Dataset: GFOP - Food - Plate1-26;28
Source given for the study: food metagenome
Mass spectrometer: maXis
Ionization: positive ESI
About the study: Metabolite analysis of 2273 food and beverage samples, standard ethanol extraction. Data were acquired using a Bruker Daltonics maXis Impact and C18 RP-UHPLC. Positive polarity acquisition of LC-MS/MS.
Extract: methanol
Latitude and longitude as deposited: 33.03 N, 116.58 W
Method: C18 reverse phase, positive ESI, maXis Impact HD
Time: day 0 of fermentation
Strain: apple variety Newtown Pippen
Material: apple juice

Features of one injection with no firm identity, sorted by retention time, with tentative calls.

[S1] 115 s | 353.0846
163.040 : 100 "C9H7O3+", 135.044 : 23 "C8H7O2+", 145.029 : 14 "C9H5O2+", 164.041 : 10, 117.030 : 8, 131.000 : 8, 189.009 : 7, 167.027 : 5.
-> Best ion formula, uncertain: C14H18NaO9+. Another ion of the same compound would help confirm this. Confidence 0.52.

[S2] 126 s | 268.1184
172.076 : 100 "C11H10NO+", 144.080 : 69 "C10H10N+", 129.069 : 55 "C10H9+", 190.087 : 38 "C11H12NO2+", 163.039 : 28 "C9H7O3+", 154.066 : 23 "C11H8N+", 88.037 : 17, 117.069 : 16 "C9H9+", 91.053 : 14 "C7H7+", 145.065 : 14 "C10H9O+", 135.080 : 13 "C9H11O+", 232.099 : 13, 173.061 : 12, 204.105 : 11, 135.044 : 11 "C8H7O2+", 130.073 : 11, 128.061 : 9, 162.094 : 6.
-> C13H18NO5+; most likely C13H17NO5 as [M+H]+. No structure assigned. Confidence 0.78.

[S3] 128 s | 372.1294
163.039 : 100 "C9H7O3+", 135.044 : 12 "C8H7O2+", 273.029 : 10, 145.028 : 9 "C9H5O2+", 164.043 : 7, 117.034 : 4, 255.019 : 3, 267.038 : 2, 161.012 : 2, 231.019 : 2, 203.023 : 2, 143.003 : 2.
-> Tentatively Chlorogenic Acid, O=C(C=Cc1ccc(O)c(O)c1)OC1CC(O)(C(=O)O)CC(O)C1O (C16H18O9, [M+NH4]+). Another ion of the same compound would help confirm this. Confidence 0.66.

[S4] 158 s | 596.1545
291.087 : 100, 139.039 : 57 "C7H7O3+", 165.055 : 21 "C9H9O3+", 123.043 : 20 "C5H5N3O+•", 292.092 : 14, 130.050 : 11 "C5H8NO3+", 305.065 : 10, 329.080 : 8 "C13H17N2O6S+", 207.064 : 6 "C11H11O4+", 163.035 : 6 "C4H7N2O5+", 347.047 : 6, 312.056 : 5, 147.042 : 5, 458.121 : 5, 273.083 : 4, 140.043 : 4, 310.061 : 4, 249.076 : 4.
-> C25H30N3O12S+; most likely C25H29N3O12S as [M+H]+. No structure assigned. A better scan would help confirm this. Confidence 0.81.
Chance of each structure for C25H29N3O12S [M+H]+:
NC(CCC(=O)NC(CSc1cc(C2Oc3cc(O)cc(O)c3CC2O)cc(O)c1O)C(=O)NCC(=O)O)C(=O)O (in silico): 0.07
NC(CCC(=O)NC(CSc1c(C2Oc3cc(O)cc(O)c3CC2O)ccc(O)c1O)C(=O)NCC(=O)O)C(=O)O (in silico): 0.06
other: 0.87

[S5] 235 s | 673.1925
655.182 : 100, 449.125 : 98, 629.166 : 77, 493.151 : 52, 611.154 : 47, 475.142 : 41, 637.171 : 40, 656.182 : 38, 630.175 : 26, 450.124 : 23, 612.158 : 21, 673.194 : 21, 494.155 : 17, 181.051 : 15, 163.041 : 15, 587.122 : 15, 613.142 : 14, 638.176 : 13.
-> Candidate ion formulas, none certain: C37H29N4O9+ 0.16. Mass differences fit 2 H2O to 637.171.

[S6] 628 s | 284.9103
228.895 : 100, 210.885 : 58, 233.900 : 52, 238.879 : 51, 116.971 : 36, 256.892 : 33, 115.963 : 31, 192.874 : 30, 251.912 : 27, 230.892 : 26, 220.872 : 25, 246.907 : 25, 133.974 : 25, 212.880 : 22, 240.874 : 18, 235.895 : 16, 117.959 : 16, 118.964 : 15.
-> Likely inorganic or metal-containing ion. Confidence 0.80.
